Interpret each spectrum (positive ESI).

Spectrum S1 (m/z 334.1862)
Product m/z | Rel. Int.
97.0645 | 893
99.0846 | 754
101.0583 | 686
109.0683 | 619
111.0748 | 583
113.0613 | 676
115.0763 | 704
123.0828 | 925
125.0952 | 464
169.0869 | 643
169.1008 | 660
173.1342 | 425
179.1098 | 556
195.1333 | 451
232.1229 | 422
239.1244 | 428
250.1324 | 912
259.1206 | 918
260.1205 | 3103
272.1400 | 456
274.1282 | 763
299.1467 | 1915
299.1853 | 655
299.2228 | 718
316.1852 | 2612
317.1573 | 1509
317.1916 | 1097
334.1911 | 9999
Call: By mass alone: 115.0763 C6H11O2+. Observed at 0.5 min.

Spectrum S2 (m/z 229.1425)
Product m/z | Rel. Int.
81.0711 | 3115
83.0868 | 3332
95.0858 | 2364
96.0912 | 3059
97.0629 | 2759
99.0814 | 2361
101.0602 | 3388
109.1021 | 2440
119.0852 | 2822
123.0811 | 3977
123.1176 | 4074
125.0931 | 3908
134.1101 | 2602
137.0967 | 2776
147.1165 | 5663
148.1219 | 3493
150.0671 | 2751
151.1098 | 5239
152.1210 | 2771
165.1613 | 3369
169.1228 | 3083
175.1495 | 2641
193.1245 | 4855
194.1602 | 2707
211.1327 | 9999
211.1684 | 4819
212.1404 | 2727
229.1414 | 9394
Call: Neutral losses: H2O to 211.1327, C2H4O2 to 169.1228. By mass alone: 123.1176 C9H15+, 109.1021 C8H13+, 99.0814 C6H11O+, 95.0858 C7H11+. Observed at 0.5 min.

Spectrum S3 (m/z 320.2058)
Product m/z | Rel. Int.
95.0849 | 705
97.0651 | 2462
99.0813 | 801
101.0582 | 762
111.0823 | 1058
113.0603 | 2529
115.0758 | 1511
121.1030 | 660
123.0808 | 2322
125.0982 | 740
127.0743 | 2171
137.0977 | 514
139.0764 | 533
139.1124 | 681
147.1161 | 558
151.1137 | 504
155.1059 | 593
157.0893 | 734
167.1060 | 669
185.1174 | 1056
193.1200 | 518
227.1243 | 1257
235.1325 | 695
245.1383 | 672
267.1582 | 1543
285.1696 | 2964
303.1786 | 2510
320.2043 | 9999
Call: Tentative formulas, best first: C15H30NO6+ 0.83. Under C15H30NO6+: main product ions: 303.1786 C15H27O6+, 285.1696 C15H25O5+, 267.1582 C15H23O4+, 245.1383 C12H21O5+, 235.1325 C14H19O3+, 185.1174 C10H17O3+, 167.1060 C10H15O2+, 155.1059 C9H15O2+, 147.1161 C11H15+, 139.1124 C9H15O+, 139.0764 C8H11O2+, 123.0808 C8H11O+, 115.0758 C6H11O2+, 113.0603 C6H9O2+, 99.0813 C6H11O+, 97.0651 C6H9O+, 95.0849 C7H11+. Neutral losses: H2O + NH3 to 285.1696. Observed at 0.4 min.

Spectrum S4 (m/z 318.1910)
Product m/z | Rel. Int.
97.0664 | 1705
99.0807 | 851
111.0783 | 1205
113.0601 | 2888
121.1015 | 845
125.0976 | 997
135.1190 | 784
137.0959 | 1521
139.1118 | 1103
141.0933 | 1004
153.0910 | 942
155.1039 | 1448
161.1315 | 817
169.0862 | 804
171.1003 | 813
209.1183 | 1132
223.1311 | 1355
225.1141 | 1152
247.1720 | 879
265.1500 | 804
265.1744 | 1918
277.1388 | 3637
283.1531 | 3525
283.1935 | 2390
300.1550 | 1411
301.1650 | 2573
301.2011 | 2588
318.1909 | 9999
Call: Neutral losses: NH3 to 301.1650. By mass alone: 121.1015 C9H13+. Observed at 0.5 min.

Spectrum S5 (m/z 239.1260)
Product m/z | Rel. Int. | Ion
59.0535 | 1766 | 
77.0433 | 1839 | 
105.0349 | 4994 | C7H5O+
109.0629 | 960 | 
119.0860 | 1534 | C9H11+
121.1013 | 3743 | C9H13+
123.0453 | 1865 | C7H7O2+
123.0799 | 9063 | C8H11O+
135.1187 | 855 | 
139.1124 | 1573 | C9H15O+
143.0872 | 825 | 
145.1023 | 886 | C11H13+ loss of C2H6O4
147.1206 | 892 | 
161.0967 | 1167 | C11H13O+ loss of C2H6O3
161.1342 | 1259 | 
163.0752 | 9999 | C10H11O2+ loss of C3H8O2
163.1125 | 4009 | C11H15O+ loss of C2H4O3
165.0174 | 827 | 
175.1458 | 852 | 
179.0804 | 1661 | 
179.1095 | 1504 | 
179.1232 | 862 | 
179.1469 | 1661 | 
181.1224 | 3322 | C11H17O2+ loss of C2H2O2
204.1425 | 1970 | 
221.1115 | 4718 | 
221.1521 | 1758 | 
239.1264 | 6876 | C13H19O4+ precursor
Call: Tentative composition C13H19O4+. Estimated probability 0.52. Observed at 0.5 min.

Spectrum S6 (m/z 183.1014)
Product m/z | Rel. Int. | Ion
67.0571 | 653 | 
72.0843 | 482 | 
93.0688 | 693 | C7H9+ loss of C3H6O3
95.0863 | 2055 | C7H11+ loss of C3H4O3
98.9842 | 613 | 
105.0705 | 526 | C8H9+ loss of C2H6O3
108.0591 | 641 | 
109.0721 | 1037 | 
109.1010 | 812 | C8H13+ loss of C2H2O3
119.0870 | 998 | 
121.1035 | 678 | 
123.0817 | 9999 | C8H11O+ loss of C2H4O2
123.1207 | 1606 | 
125.0983 | 842 | 
137.0974 | 2032 | C9H13O+ loss of CH2O2
139.1146 | 1130 | 
147.0838 | 415 | 
155.0525 | 426 | 
165.0928 | 2142 | 
165.1283 | 528 | 
183.1008 | 4433 | C10H15O3+ precursor
Call: Tentative composition C10H15O3+. May be an in-source fragment. Estimated probability 0.86. Observed at 0.5 min.

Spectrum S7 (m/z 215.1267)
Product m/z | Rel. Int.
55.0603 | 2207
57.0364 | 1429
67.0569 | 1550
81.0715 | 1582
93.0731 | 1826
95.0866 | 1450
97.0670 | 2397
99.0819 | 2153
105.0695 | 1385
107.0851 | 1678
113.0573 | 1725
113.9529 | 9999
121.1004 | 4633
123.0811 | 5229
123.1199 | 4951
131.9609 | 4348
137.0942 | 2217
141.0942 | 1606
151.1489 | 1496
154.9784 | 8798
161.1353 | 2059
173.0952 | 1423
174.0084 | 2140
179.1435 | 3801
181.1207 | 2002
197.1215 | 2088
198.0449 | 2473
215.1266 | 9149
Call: Tentative composition C11H19O4+. Some main peaks are unassigned, so the spectrum may be mixed. Observed at 0.5 min.

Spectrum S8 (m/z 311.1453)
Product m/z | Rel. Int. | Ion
95.0506 | 134 | 
123.0406 | 421 | C5H8NaO2+
123.0800 | 414 | C8H11O+
135.0800 | 200 | C9H11O+
137.0580 | 870 | C6H10NaO2+
179.0728 | 345 | 
181.0831 | 3213 | C8H14NaO3+
181.1207 | 137 | C9H18NaO2+
193.0812 | 227 | 
195.1027 | 413 | C11H15O3+
197.0753 | 145 | 
209.1186 | 661 | C12H17O3+
235.0907 | 185 | 
235.1279 | 363 | 
237.0940 | 146 | 
237.1089 | 1074 | C11H18NaO4+ loss of C3H6O2
239.0695 | 160 | 
251.0654 | 164 | 
251.1001 | 136 | 
251.1258 | 426 | C12H20NaO4+ loss of C2H4O2
251.1624 | 191 | 
253.1077 | 627 | 
253.1398 | 549 | C12H22NaO4+ loss of C2H2O2
255.1209 | 479 | C11H20NaO5+ loss of C3H4O
293.1416 | 177 | 
293.1690 | 593 | 
294.0360 | 442 | 
311.1463 | 9999 | C14H24NaO6+ precursor
Call: Tentative composition C14H24NaO6+. Estimated probability 0.76. Observed at 0.4 min.

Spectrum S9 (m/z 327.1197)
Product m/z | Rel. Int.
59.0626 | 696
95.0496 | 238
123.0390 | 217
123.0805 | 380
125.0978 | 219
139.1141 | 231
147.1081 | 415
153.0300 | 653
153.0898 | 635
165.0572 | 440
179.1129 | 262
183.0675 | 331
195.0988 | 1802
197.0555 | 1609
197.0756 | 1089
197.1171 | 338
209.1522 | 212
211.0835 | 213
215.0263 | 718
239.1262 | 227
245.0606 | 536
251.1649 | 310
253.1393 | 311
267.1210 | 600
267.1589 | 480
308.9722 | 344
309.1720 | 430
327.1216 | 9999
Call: Tentative composition C17H20NaO5+. Observed at 0.4 min.

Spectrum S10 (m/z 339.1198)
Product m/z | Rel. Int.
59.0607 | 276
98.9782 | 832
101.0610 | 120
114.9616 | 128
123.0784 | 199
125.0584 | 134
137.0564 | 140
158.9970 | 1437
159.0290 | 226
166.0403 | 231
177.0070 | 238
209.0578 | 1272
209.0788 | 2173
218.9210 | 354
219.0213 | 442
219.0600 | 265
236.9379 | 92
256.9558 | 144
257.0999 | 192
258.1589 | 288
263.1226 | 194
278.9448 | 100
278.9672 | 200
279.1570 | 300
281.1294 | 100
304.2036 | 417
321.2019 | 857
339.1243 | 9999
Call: By mass alone: 101.0610 C5H9O2+, 59.0607 C2H7N2+. Observed at 0.4 min.

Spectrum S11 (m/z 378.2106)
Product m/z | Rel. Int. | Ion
95.0865 | 358 | C7H11+
97.0652 | 1594 | C6H9O+
107.0887 | 308 | 
111.0823 | 599 | 
113.0603 | 456 | C6H9O2+
115.0749 | 279 | C6H11O2+
121.1020 | 359 | C9H13+
123.0528 | 441 | 
123.0831 | 883 | 
125.0956 | 397 | C8H13O+
135.0812 | 306 | C9H11O+
137.0970 | 625 | C9H13O+
139.1138 | 270 | 
155.1072 | 1028 | C9H15O2+
169.1178 | 358 | 
179.1071 | 368 | C11H15O2+
193.1262 | 526 | 
248.1503 | 410 | C11H22NO5+
257.9695 | 331 | 
325.1599 | 289 | 
343.1674 | 573 | 
343.1975 | 297 | C17H29NO6+•
343.2176 | 355 | 
360.2049 | 587 | C17H30NO7+ loss of H2O
360.2292 | 435 | 
361.2067 | 551 | 
361.2250 | 302 | 
378.2144 | 9999 | C17H32NO8+ precursor
Call: Tentative composition C17H32NO8+. This spectrum alone may not be enough to confirm it. Estimated probability 0.71. Observed at 0.4 min.

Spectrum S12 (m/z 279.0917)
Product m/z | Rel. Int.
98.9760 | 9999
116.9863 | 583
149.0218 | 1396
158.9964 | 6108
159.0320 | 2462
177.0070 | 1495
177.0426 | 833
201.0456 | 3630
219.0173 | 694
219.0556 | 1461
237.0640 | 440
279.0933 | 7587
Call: The ion is C18H16OP+. Some main peaks are unassigned, so the spectrum may be mixed. Observed at 0.1 min.

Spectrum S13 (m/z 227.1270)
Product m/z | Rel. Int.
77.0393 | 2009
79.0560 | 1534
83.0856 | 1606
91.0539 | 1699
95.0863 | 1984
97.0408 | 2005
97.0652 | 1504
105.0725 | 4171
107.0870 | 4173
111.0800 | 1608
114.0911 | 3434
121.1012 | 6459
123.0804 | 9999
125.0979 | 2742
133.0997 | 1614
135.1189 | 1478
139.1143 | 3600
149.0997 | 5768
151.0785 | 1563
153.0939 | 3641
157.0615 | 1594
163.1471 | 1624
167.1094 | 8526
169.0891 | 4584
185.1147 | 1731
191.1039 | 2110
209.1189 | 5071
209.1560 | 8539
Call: Neutral losses: C5H8O4 to 95.0863. By mass alone: 121.1012 C9H13+, 95.0863 C7H11+, 91.0539 C7H7+, 83.0856 C6H11+, 77.0393 C6H5+. Observed at 0.5 min.

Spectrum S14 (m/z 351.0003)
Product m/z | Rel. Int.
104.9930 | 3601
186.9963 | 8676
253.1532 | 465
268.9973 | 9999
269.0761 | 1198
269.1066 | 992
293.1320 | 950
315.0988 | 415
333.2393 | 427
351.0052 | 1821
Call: Likely salt cluster ion: C8H12O8Na5+. Estimated probability 0.88. Observed at 0.4 min.

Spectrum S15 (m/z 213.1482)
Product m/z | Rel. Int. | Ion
67.0603 | 1147 | 
79.0542 | 1343 | C6H7+
91.0557 | 1344 | 
95.0879 | 1841 | 
97.0657 | 3635 | C6H9O+
101.0624 | 1107 | 
107.0879 | 1124 | 
109.1027 | 2431 | 
115.0776 | 1882 | 
117.0703 | 1191 | C9H9+ loss of C3H12O3
119.0851 | 2472 | C9H11+ loss of C3H10O3
121.1010 | 1307 | C9H13+ loss of C3H8O3
123.0829 | 1405 | 
135.0859 | 1152 | 
135.1173 | 2121 | C10H15+ loss of C2H6O3
137.0955 | 5019 | C9H13O+ loss of C3H8O2
139.0743 | 1076 | 
139.1134 | 1754 | 
144.0907 | 1105 | 
149.1308 | 1882 | 
153.0949 | 1918 | 
153.1270 | 1090 | C10H17O+ loss of C2H4O2
155.1054 | 1813 | 
159.1165 | 2273 | C12H15+ loss of 3 H2O
167.0650 | 1067 | 
177.1264 | 3811 | C12H17O+ loss of 2 H2O
195.1369 | 9999 | C12H19O2+ loss of H2O
213.1471 | 6523 | C12H21O3+ precursor
Call: C12H21O3+; most likely C12H20O3 as [M+H]+. No structure assigned. Estimated probability 0.88. Observed at 0.5 min.

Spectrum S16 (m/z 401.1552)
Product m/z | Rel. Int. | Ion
59.0639 | 352 | 
123.0827 | 130 | 
139.0756 | 79 | C8H11O2+
141.0129 | 119 | 
144.9293 | 121 | 
153.0329 | 352 | 
183.0637 | 91 | C7H12NaO4+
192.1523 | 93 | 
223.0751 | 100 | 
237.0886 | 155 | C14H14NaO2+
271.0926 | 1952 | C14H16NaO4+
281.1234 | 196 | 
282.0815 | 596 | 
291.8196 | 114 | 
296.9609 | 173 | 
308.1504 | 88 | 
327.1211 | 91 | 
339.1151 | 154 | 
341.1193 | 155 | 
341.1423 | 216 | 
341.1870 | 155 | 
343.1006 | 124 | 
365.2343 | 96 | 
383.1765 | 131 | 
384.1279 | 115 | 
384.1482 | 262 | 
384.2049 | 197 | 
401.1580 | 9999 | C20H26NaO7+ precursor
Call: Tentative composition C20H26NaO7+. Estimated probability 0.77. Observed at 0.5 min.
Candidates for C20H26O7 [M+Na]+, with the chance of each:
- diethyl 2,4-diacetyl-3-(4-methoxyphenyl)pentanedioate, CCOC(=O)C(C(C)=O)C(c1ccc(OC)cc1)C(C(C)=O)C(=O)OCC: 23%
- other: 77%

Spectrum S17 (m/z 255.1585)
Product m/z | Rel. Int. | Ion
57.0728 | 466 | 
109.1018 | 1144 | C8H13+
111.0810 | 438 | C7H11O+
123.0810 | 533 | C8H11O+
125.0957 | 558 | C8H13O+
135.0814 | 573 | C9H11O+
137.0959 | 1045 | C9H13O+
139.0758 | 1341 | C8H11O2+
149.1330 | 1243 | C11H17+
151.1489 | 1266 | C11H19+
167.1432 | 1007 | C11H19O+ loss of C3H4O3
179.1064 | 585 | C11H15O2+ loss of C3H8O2
181.0846 | 956 | 
191.1430 | 651 | C13H19O+ loss of CH2O2 + H2O
193.1569 | 519 | 
195.1386 | 9999 | C12H19O2+ loss of C2H4O2
237.1497 | 556 | C14H21O3+ loss of H2O
255.1601 | 5141 | C14H23O4+ precursor
Call: C14H23O4+; most likely C14H22O4 as [M+H]+. No structure assigned. Estimated probability 0.89. Observed at 0.4 min.

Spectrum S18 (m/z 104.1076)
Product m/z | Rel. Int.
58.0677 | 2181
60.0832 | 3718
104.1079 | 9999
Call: Tentative composition C5H14NO+. A better scan would help confirm this. Observed at 0.4 min.

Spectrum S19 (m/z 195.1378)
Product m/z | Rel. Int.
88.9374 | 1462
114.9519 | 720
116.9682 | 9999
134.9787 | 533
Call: The ion is C12H19O2+. Another ion of the same compound would help confirm this. Some main peaks are unassigned, so the spectrum may be mixed. Observed at 0.5 min.

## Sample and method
Source: Mus musculus
Health: diabetic
Method: positive ion mode
Genotype: db/db diabetic
Material: Kidney
Data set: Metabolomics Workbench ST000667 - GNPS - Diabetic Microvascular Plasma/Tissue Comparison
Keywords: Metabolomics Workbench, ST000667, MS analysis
